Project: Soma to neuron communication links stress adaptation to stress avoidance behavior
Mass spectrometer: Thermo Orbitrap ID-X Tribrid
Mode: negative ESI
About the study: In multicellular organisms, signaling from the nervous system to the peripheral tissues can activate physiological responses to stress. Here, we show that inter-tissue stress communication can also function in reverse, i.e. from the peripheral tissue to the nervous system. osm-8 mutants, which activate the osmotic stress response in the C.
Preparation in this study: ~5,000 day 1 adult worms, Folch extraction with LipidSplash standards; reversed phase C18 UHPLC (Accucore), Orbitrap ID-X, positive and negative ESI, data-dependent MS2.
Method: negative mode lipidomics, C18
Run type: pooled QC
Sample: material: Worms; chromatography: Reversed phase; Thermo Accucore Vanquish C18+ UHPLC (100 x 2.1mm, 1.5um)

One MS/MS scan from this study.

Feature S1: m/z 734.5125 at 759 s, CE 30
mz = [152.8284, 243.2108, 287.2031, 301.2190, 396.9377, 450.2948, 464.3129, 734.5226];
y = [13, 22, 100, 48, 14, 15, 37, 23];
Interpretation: Best ion formula, uncertain: C42H73NO7P-.
